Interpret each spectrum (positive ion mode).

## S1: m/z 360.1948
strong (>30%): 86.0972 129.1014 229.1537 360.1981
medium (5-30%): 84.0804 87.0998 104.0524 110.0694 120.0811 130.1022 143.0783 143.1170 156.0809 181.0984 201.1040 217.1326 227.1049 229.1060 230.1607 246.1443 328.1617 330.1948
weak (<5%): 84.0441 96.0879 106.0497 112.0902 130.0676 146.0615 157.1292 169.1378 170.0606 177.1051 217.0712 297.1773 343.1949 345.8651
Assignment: Tentative composition C16H30N3O4S+. RT = 144 s.
Possible structures for C16H29N3O4S [M+H]+ (probability): Met-Pro-Ile, CCC(C)C(NC(=O)C1CCCN1C(=O)C(N)CCSC)C(=O)O, p=0.38; Met-Pro-Leu, CSCCC(N)C(=O)N1CCCC1C(=O)NC(CC(C)C)C(=O)O, p=0.05; not listed, p=0.57
Annotated peaks: 360.1981 C16H30N3O4S+ (precursor); 246.1443 C10H20N3O4+; 229.1537 C11H21N2O3+; 227.1049 C7H19N2O4S+; 217.1326 C13H17N2O+; 201.1040 C9H17N2OS+; 177.1051 C7H17N2OS+; 170.0606 C11H8NO+; 156.0809 C11H10N+; 143.1170 C7H15N2O+; 130.0676 C6H12NS+; 129.1014 C6H13N2O+; 120.0811 C8H10N+; 104.0524 C4H10NS+; 86.0972 C5H12N+; 84.0804 C5H10N+; 84.0441 C4H6NO+

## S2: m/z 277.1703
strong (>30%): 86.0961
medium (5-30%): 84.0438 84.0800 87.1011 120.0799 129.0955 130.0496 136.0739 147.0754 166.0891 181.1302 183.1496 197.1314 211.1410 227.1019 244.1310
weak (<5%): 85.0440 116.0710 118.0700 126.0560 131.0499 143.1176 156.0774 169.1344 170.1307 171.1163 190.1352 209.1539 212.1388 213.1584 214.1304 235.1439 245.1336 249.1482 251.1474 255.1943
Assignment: Small ions: 86.0961 C5H12N+, 84.0800 C5H10N+, 84.0438 C4H6NO+. Commonly read as 86.0961 (leucine or isoleucine immonium), though other structures fit. Tentative formulas, best first: C19H21N2+, score 0.34. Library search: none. RT = 143 s

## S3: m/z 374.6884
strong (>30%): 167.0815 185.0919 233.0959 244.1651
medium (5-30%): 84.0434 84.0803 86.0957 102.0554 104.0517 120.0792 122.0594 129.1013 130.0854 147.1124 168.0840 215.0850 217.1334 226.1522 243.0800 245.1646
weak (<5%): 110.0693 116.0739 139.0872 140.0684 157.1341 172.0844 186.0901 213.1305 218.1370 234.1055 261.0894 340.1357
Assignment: Small ions: 102.0554 C4H8NO2+, 86.0957 C5H12N+, 84.0803 C5H10N+. No formula scored well. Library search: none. RT = 146 s

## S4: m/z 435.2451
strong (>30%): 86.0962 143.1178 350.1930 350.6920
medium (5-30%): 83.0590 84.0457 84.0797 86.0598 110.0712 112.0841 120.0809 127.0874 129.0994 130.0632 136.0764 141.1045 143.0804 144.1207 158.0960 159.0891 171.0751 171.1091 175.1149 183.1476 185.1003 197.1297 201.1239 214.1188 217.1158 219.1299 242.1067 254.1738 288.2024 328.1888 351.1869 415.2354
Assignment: Small ions: 158.0960 C11H12N+, 136.0764 C8H10NO+, 127.0874 C6H11N2O+, 120.0809 C8H10N+, 86.0962 C5H12N+, 86.0598 C4H8NO+, 84.0797 C5H10N+. Commonly read as 86.0962 (leucine or isoleucine immonium), 84.0797 (lysine or pipecolate immonium), though other structures fit. No formula scored well. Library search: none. RT = 139 s

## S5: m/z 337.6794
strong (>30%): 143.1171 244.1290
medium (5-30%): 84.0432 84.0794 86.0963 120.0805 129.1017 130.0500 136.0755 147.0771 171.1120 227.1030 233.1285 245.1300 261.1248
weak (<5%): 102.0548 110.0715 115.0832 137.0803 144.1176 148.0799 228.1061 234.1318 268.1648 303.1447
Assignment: Small ions: 130.0500 C5H8NO3+, 120.0805 C8H10N+, 86.0963 C5H12N+. No formula scored well. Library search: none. RT = 140 s

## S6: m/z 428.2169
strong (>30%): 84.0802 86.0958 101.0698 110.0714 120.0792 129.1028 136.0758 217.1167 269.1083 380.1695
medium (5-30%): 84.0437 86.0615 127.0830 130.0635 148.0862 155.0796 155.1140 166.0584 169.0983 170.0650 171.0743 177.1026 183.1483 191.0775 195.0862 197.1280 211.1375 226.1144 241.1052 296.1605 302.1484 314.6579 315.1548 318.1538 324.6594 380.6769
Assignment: Small ions: 129.1028 C6H13N2O+, 101.0698 C4H9N2O+, 86.0958 C5H12N+, 84.0802 C5H10N+. Commonly read as 86.0958 (leucine or isoleucine immonium), 84.0802 (lysine or pipecolate immonium), though other structures fit. No formula scored well. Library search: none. RT = 138 s

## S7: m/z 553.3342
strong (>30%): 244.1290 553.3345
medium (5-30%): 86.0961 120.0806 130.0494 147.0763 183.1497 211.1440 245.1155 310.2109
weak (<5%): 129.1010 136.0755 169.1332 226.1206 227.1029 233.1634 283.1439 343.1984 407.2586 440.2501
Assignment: [M+H]+ of C26H44N6O7; a weak lead is CC(C)CC(N)C(=O)N1CCCC1C(=O)NC(C(=O)N1CCCC1C(=O)NC(CCC(N)=O)C(=O)O)C(C)C or something close to it. RT = 142 s.
Possible structures for C26H44N6O7 [M+H]+ (probability): CC(C)CC(N)C(=O)N1CCCC1C(=O)NC(C(=O)N1CCCC1C(=O)NC(CCC(N)=O)C(=O)O)C(C)C, p=0.58; CCC(C)C(N)C(=O)N1CCCC1C(=O)NC(C(=O)N1CCCC1C(=O)NC(CCC(N)=O)C(=O)O)C(C)C (in silico), p=0.05; not listed, p=0.37
Annotated peaks: 553.3345 C26H45N6O7+ (precursor); 343.1984 C15H27N4O5+; 310.2109 C16H28N3O3+; 244.1290 C10H18N3O4+; 211.1440 C11H19N2O2+; 183.1497 C10H19N2O+; 147.0763 C5H11N2O3+; 130.0494 C5H8NO3+; 120.0806 C8H10N+; 86.0961 C5H12N+

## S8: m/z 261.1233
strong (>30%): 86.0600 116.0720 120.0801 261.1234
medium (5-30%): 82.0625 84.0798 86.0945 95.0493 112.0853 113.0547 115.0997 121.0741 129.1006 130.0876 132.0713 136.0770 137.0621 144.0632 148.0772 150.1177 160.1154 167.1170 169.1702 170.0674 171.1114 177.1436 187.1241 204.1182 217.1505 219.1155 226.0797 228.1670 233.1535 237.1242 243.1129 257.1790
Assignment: Likely formula C14H16N2O3 ([M+H]+, ion C14H17N2O3+). RT = 137 s.
Annotated peaks: 261.1234 C14H17N2O3+ (precursor); 243.1129 C14H15N2O2+ (H2O lost); 187.1241 C12H15N2+ (C2H2O3 lost); 170.0674 C7H10N2O3+•; 120.0801 C8H10N+; 95.0493 C6H7O+; 86.0600 C4H8NO+; 84.0798 C5H10N+

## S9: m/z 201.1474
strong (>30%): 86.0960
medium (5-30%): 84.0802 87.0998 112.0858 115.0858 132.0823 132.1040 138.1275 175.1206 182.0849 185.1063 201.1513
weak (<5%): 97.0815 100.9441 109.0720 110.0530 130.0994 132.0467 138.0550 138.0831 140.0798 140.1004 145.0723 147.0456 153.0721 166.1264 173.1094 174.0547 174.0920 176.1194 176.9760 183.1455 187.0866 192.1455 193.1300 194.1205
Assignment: Small ions: 138.1275 C9H16N+. No formula scored well. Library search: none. RT = 137 s

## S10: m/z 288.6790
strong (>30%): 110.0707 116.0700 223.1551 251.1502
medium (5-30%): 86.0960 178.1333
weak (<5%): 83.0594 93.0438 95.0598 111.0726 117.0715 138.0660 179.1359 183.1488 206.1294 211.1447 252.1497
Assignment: Small ions: 86.0960 C5H12N+. Commonly read as 86.0960 (leucine or isoleucine immonium), though other structures fit. No formula scored well. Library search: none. RT = 148 s

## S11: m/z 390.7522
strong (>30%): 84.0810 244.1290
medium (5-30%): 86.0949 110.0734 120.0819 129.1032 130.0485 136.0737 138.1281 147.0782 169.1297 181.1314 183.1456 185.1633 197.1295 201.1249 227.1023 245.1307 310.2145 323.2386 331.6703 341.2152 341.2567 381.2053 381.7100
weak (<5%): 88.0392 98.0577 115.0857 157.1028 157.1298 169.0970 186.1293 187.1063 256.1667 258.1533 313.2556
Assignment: Small ions: 138.1281 C9H16N+, 129.1032 C6H13N2O+, 84.0810 C5H10N+. Commonly read as 84.0810 (lysine or pipecolate immonium), though other structures fit. No formula scored well. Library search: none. RT = 143 s

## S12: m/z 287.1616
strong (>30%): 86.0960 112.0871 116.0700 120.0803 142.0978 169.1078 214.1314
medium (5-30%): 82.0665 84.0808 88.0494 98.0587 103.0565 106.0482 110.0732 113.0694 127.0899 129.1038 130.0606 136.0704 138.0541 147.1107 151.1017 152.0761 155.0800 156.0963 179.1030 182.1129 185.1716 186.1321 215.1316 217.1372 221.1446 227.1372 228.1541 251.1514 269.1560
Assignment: Losses from the precursor: C8H13NO5 to 84.0808. Small ions: 120.0803 C8H10N+, 116.0700 C5H10NO2+, 86.0960 C5H12N+, 84.0808 C5H10N+. Commonly read as 120.0803 (phenylalanine immonium), 86.0960 (leucine or isoleucine immonium), 84.0808 (lysine or pipecolate immonium), though other structures fit. No formula scored well. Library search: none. RT = 141 s

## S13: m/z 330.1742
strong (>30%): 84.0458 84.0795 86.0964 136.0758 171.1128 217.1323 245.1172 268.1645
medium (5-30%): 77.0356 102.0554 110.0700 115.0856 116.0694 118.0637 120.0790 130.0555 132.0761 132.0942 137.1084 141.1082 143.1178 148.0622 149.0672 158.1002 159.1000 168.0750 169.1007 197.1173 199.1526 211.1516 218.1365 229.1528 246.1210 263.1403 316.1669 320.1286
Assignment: Small ions: 169.1007 C13H13+, 137.1084 C8H13N2+, 116.0694 C5H10NO2+, 115.0856 C5H11N2O+, 102.0554 C4H8NO2+, 86.0964 C5H12N+, 84.0795 C5H10N+. Commonly read as 86.0964 (leucine or isoleucine immonium), 84.0795 (lysine or pipecolate immonium), though other structures fit. No formula scored well. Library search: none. RT = 151 s

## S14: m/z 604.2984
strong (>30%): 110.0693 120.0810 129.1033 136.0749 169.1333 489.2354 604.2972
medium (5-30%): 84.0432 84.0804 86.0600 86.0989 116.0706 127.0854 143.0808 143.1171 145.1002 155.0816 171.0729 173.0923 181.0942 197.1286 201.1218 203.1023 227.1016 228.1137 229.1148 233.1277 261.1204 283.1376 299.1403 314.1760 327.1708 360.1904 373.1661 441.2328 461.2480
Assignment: [M+H]+ of C29H41N5O9; a weak lead is beta-casochemotide-1, CC(C)C(NC(=O)C1CCCN1C(=O)C(N)Cc1ccc(O)cc1)C(=O)NC(CCC(=O)O)C(=O)N1CCCC1C(=O)O or something close to it. Likely class: Polypeptides. RT = 144 s.
Possible structures for C29H41N5O9 [M+H]+ (probability): beta-casochemotide-1, CC(C)C(NC(=O)C1CCCN1C(=O)C(N)Cc1ccc(O)cc1)C(=O)NC(CCC(=O)O)C(=O)N1CCCC1C(=O)O, p=0.26; not listed, p=0.74
Annotated peaks: 604.2972 C29H42N5O9+ (precursor); 489.2354 C24H33N4O7+; 461.2480 C21H37N2O9+; 441.2328 C20H33N4O7+; 373.1661 C21H25O6+; 360.1904 C19H26N3O4+; 327.1708 C19H23N2O3+; 314.1760 C19H24NO3+; 233.1277 C13H17N2O2+; 229.1148 C5H17N4O6+; 228.1137 C13H14N3O+; 227.1016 C10H15N2O4+; 203.1023 C8H15N2O4+; 197.1286 C10H17N2O2+; 173.0923 C7H13N2O3+; 169.1333 C9H17N2O+; 155.0816 C7H11N2O2+; 145.1002 C11H13+; 143.1171 C7H15N2O+; 143.0808 C6H11N2O2+; 136.0749 C8H10NO+; 129.1033 C6H13N2O+; 120.0810 C8H10N+; 116.0706 C5H10NO2+; 86.0600 C4H8NO+; 84.0804 C5H10N+

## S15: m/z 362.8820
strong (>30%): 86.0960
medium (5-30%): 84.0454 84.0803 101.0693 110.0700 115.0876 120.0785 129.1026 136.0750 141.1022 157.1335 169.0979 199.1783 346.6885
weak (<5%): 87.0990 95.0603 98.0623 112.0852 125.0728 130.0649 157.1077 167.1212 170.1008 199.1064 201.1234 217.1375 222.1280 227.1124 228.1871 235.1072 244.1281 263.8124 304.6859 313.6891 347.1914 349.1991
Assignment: Small ions: 115.0876 C5H11N2O+, 86.0960 C5H12N+, 84.0803 C5H10N+, 84.0454 C4H6NO+. Commonly read as 86.0960 (leucine or isoleucine immonium), 84.0803 (lysine or pipecolate immonium), though other structures fit. No formula scored well. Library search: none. RT = 137 s

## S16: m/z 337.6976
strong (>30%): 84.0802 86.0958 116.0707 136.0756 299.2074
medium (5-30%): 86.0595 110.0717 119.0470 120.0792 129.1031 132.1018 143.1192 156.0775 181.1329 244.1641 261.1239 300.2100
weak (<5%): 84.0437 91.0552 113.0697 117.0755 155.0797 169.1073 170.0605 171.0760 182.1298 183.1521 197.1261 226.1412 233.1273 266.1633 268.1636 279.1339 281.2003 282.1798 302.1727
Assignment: Small ions: 129.1031 C6H13N2O+, 116.0707 C5H10NO2+, 86.0958 C5H12N+, 86.0595 C4H8NO+, 84.0802 C5H10N+. Commonly read as 86.0958 (leucine or isoleucine immonium), 84.0802 (lysine or pipecolate immonium), though other structures fit. No formula scored well. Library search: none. RT = 137 s

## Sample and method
Species named by the depositors: Homo sapiens
Acquired on: maXis
Preparation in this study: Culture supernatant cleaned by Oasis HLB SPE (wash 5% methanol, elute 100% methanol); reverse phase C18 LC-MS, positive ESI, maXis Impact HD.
Medium: reinforced clostridial medium
Material: culture supernatant
Extract: SPE, 100% methanol elution
Setting: aerobic
Strain: Achromobacter xylosoxidans C54
Method: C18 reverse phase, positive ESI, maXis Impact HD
Title: HMP cultures full set
